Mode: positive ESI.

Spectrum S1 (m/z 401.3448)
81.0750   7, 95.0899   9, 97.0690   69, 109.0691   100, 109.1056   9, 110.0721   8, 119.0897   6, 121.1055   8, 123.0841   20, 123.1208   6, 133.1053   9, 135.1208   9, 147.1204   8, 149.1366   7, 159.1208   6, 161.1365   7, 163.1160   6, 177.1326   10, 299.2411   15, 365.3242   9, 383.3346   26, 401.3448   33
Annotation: C27H45O2+; most likely C27H44O2 as [M+H]+. No structure assigned. Much of the strong signal is not assigned to this ion. Eluted at 8.2 min.

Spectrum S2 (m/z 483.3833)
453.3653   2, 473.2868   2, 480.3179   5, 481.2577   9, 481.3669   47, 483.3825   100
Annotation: Ion formula probably C30H52NaO3+. Eluted at 8.2 min.

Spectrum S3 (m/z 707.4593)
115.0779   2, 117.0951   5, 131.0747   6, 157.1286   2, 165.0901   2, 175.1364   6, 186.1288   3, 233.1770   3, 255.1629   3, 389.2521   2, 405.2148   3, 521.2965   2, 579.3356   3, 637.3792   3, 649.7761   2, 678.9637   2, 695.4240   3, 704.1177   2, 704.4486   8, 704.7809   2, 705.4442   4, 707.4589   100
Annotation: Ion formula probably C34H68NaO13+. A better scan would help confirm this. Eluted at 8.2 min.

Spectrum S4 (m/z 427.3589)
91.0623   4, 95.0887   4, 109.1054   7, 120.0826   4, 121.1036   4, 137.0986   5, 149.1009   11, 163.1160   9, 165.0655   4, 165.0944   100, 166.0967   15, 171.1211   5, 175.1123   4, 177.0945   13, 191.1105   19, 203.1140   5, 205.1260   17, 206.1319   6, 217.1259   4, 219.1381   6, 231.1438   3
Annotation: Ion formula probably C29H47O2+. A better scan would help confirm this. Much of the strong signal is not assigned to this ion. Eluted at 8.3 min.

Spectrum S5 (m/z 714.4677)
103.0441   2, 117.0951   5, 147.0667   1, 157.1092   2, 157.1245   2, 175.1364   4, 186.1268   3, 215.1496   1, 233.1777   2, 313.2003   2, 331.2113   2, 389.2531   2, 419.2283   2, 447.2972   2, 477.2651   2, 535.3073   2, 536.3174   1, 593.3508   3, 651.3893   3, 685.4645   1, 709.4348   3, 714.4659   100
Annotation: No confident match or formula. Eluted at 8.3 min.

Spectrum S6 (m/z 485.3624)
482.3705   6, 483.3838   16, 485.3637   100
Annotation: Composition C29H50NaO4+; not identified further. This ion alone may not settle the call. Eluted at 8.4 min.

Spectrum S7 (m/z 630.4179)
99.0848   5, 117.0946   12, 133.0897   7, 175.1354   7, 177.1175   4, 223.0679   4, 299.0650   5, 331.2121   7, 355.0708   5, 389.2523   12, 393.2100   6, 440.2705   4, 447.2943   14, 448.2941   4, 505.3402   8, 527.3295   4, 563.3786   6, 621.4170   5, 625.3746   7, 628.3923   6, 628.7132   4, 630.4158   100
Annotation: Reads as siloxane background ion. A better scan would help confirm this. (p = 0.93). Eluted at 9.0 min.

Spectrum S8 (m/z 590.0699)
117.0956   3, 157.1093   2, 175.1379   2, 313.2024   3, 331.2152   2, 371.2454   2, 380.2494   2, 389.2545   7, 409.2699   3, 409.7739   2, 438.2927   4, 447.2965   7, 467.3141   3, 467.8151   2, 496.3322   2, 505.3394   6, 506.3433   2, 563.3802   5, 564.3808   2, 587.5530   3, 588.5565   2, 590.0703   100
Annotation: Reads as inorganic or metal-containing ion. A better scan would help confirm this. (p = 0.78). Eluted at 10.0 min.

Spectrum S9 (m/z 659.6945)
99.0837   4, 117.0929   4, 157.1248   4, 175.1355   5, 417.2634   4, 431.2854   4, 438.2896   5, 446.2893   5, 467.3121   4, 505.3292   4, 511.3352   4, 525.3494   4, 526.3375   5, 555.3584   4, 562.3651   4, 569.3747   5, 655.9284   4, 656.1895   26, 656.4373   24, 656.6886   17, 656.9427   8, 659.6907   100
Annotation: Not annotated. Eluted at 11.9 min.

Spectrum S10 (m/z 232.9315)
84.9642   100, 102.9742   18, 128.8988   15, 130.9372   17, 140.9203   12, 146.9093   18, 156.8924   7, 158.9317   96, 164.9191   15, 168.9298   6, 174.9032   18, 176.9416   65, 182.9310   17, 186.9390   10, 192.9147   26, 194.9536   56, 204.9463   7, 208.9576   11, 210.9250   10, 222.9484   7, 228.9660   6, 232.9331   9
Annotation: Reads as inorganic or metal-containing ion. (p = 0.80). Eluted at 12.5 min.

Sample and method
Organism or sample type: Mus musculus
Mass spectrometer: impact
This injection: material: feces; method: LC-MS C18 positive ESI, maXis Impact; time: day 35 post-infection; latitude and longitude as deposited: 32.84 N, 117.26 W; infection phase: post; extract: 50% methanol; treatment: Trypanosoma cruzi infection (CL+Luc); health: Chagas disease (infected)
Accession: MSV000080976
